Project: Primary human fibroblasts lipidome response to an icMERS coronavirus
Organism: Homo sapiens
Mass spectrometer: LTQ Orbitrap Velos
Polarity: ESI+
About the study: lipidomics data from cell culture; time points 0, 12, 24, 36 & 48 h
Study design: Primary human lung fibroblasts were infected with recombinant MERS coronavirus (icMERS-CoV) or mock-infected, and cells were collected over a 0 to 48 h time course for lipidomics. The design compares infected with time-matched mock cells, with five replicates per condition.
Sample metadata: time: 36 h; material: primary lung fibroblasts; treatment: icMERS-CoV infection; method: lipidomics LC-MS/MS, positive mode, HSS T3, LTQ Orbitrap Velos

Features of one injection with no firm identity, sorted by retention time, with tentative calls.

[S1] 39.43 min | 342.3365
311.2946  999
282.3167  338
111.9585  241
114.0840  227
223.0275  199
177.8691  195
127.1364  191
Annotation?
Mass differences fit CH5N to 311.2946, C2H4O2 to 282.3167. Formula candidates: C21H44NO2+ (52% of fragment height). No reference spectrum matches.

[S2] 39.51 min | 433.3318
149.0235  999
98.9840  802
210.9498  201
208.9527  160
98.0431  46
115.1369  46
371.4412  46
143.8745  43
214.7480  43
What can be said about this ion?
Tentative composition C27H45O4+.

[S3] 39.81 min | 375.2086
375.2081  999 C22H32O3P+ precursor
319.1457  728 C18H24O3P+ (loss of C4H8)
263.0832  186 C14H16O3P+ (loss of C8H16)
Best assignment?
Tentative composition C22H32O3P+.
Candidates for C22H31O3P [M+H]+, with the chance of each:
- 0.07 bis(2-tert-butyl-4-methylphenyl) hydrogen phosphite, Cc1ccc(OP(O)Oc2ccc(C)cc2C(C)(C)C)c(C(C)(C)C)c1
- 0.05 bis(4-tert-butyl-2-methylphenyl) hydrogen phosphite, Cc1cc(C(C)(C)C)ccc1OP(O)Oc1ccc(C(C)(C)C)cc1C
- 0.88 none of these

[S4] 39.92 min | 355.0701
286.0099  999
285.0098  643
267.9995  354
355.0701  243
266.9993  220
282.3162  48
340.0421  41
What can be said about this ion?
Reads as siloxane background ion. A better scan would help confirm this.

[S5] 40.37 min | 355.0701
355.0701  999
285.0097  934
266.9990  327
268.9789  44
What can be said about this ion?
Reads as siloxane background ion.

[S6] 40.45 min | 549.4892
549.4871  999 C35H65O4+ precursor
95.0853  603 C7H11+
109.1012  351 C8H13+
135.1168  262 C10H15+
121.1012  230 C9H13+
97.1009  220 C7H13+
123.1169  208 C9H15+
111.1169  160 C8H15+
137.1327  139 C10H17+
210.1847  120
211.2047  116 C14H27O+
237.2222  111 C16H29O+
93.0694  90 C7H9+
149.1329  87 C11H17+
265.2519  67 C18H33O+
239.2371  62 C16H31O+
107.0858  58 C8H11+
163.1473  54 C12H19+
184.0344  42
277.8023  38
233.8920  35
139.1108  35 C9H15O+
100.8940  35
192.0314  35
95.9565  34
215.0568  34
137.0557  33
248.2813  32
121.9267  30
173.2050  28
Annotation?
Likely formula C35H66O5 ([M+H-H2O]+, ion C35H65O4+).

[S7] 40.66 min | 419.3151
149.0233  999 C8H5O3+
128.9532  57
210.0253  48
113.8463  42
135.1173  41 C10H15+
233.1138  40
Which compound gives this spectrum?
Likely formula C26H42O4 ([M+H]+, ion C26H43O4+).
Candidates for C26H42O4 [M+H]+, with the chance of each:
- 0.21 Diisononyl phthalate, CC(C)CCCCCCOC(=O)c1ccccc1C(=O)OCCCCCCC(C)C
- 0.05 Octyl decyl phthalate, CCCCCCCCCCOC(=O)c1ccccc1C(=O)OCCCCCCCC
- 0.03 1-O-dodecyl 2-O-(4-methylpentyl) benzene-1,2-dicarboxylate, CCCCCCCCCCCCOC(=O)c1ccccc1C(=O)OCCCC(C)C
- 0.03 Dinonyl phthalate, CCCCCCCCCOC(=O)c1ccccc1C(=O)OCCCCCCCCC
- 0.68 none of these

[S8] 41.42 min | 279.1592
149.0234  999 C8H5O3+ (loss of C8H18O)
248.9923  65
142.9142  62
243.7437  58
199.1523  51
Annotation?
Likely formula C16H22O4 ([M+H]+, ion C16H23O4+).
Candidates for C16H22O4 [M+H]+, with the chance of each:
- 0.30 Dibutyl phthalate, CCCCOC(=O)c1ccccc1C(=O)OCCCC
- 0.07 Diisobutyl phthalate, CC(C)COC(=O)c1ccccc1C(=O)OCC(C)C
- 0.07 Octyl hydrogen phthalate, CCCCCCCCOC(=O)c1ccccc1C(=O)O
- 0.56 none of these

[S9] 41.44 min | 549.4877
549.4880  999 C35H65O4+ precursor
95.0852  284 C7H11+
109.1012  194 C8H13+
121.1010  176 C9H13+
135.1169  166 C10H15+
123.1169  144 C9H15+
219.2111  102 C16H27+
237.2218  97 C16H29O+
111.1170  92 C8H15+
239.2385  86
137.1326  79 C10H17+
97.1013  76 C7H13+
149.1327  64 C11H17+
107.0851  57 C8H11+
334.6904  44
139.1115  43 C9H15O+
292.0576  42
151.1487  42 C11H19+
125.0955  41 C8H13O+
513.4340  39
143.9534  39
211.2044  39
516.0212  39
111.0801  38 C7H11O+
106.9592  37
267.0766  37
369.1339  37
195.1031  36
482.2486  36
420.9922  34
Best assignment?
Likely formula C35H66O5 ([M+H-H2O]+, ion C35H65O4+).

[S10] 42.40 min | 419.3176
149.0233  999 C8H5O3+
109.1012  134 C8H13+
123.1155  110
95.0852  109 C7H11+
149.0595  103 C9H9O2+
116.0578  100
108.1035  96
342.1424  88
303.3218  82
220.0079  79
121.9204  77
389.7875  76
229.7617  75
What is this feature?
Tentative composition C26H43O4+. Likely class: Benzene and substituted derivatives. A better scan would help confirm this.
Candidates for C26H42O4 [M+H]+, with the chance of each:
- 0.25 Diisononyl phthalate, CC(C)CCCCCCOC(=O)c1ccccc1C(=O)OCCCCCCC(C)C
- 0.04 Octyl decyl phthalate, CCCCCCCCCCOC(=O)c1ccccc1C(=O)OCCCCCCCC
- 0.03 bis(2,6-dimethylheptan-2-yl) benzene-1,4-dicarboxylate, CC(C)CCCC(C)(C)OC(=O)c1ccc(C(=O)OC(C)(C)CCCC(C)C)cc1
- 0.03 Dinonyl phthalate, CCCCCCCCCOC(=O)c1ccccc1C(=O)OCCCCCCCCC
- 0.03 1-O-dodecyl 2-O-(4-methylpentyl) benzene-1,2-dicarboxylate, CCCCCCCCCCCCOC(=O)c1ccccc1C(=O)OCCCC(C)C
- 0.62 none of these

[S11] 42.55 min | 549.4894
549.4878  999 C35H65O4+ precursor
95.0853  523 C7H11+
121.1011  447 C9H13+
109.1010  383 C8H13+
135.1168  327 C10H15+
123.1168  282 C9H15+
313.2729  246 C19H37O3+
97.1009  245 C7H13+
219.2106  172 C16H27+
111.1165  154 C8H15+
149.1321  124 C11H17+
111.0806  114 C7H11O+
137.1326  100 C10H17+
93.0697  91 C7H9+
107.0855  78 C8H11+
237.2218  70 C16H29O+
151.1501  53
320.8795  46
453.1757  46
476.1059  45
449.5381  43
373.4622  40
182.1483  38
What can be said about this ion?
Likely formula C35H66O5 ([M+H-H2O]+, ion C35H65O4+). Likely class: Glycerolipids.

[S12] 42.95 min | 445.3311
149.0235  999 C8H5O3+
359.0285  256
341.0163  196
139.1476  105 C10H19+
217.0620  84
167.0335  78 C8H7O4+
233.1198  60
136.0435  59
395.1962  58
366.4326  57
130.9907  55
Which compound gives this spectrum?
Likely formula C28H44O4 ([M+H]+, ion C28H45O4+).
Candidates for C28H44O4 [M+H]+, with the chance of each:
- 0.11 CCCCCCC=CCCOC(=O)c1ccccc1C(=O)OCCCCCCCCCC (in silico)
- 0.89 none of these

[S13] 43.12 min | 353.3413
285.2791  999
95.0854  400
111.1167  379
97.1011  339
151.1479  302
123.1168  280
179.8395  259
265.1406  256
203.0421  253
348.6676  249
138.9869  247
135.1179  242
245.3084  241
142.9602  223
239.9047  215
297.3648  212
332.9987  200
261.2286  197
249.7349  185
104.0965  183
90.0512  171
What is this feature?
Tentative composition C23H45O2+.

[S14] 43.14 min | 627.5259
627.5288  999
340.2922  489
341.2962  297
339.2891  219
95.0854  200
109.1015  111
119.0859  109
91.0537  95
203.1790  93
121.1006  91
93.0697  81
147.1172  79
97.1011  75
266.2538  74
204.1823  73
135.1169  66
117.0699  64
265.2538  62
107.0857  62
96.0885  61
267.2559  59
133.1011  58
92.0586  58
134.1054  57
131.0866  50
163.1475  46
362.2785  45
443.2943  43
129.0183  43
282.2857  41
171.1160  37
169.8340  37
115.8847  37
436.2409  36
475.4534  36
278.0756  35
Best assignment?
Tentative composition C41H69O4+. What was isolated is the M+2 isotope of that ion.

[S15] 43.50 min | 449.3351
149.0237  999 C8H5O3+
150.0271  977
329.2426  821 C17H33N2O4+ (loss of C9H12)
123.1164  415 C9H15+
109.1014  276 C8H13+
95.0860  257 C7H11+
137.1299  206
330.1989  200
389.3999  198
324.0282  191
362.7379  188
97.1007  179 C7H13+
260.2686  164
283.6964  162
286.7837  161
334.7038  143
153.1481  140
Annotation?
Tentative composition C26H45N2O4+. A better scan would help confirm this.

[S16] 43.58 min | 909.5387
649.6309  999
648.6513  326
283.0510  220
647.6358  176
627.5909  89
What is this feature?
A weak lead: PI 38:5, C47H81O13P, [M+Na]+. What was isolated is the M+2 isotope of that ion.
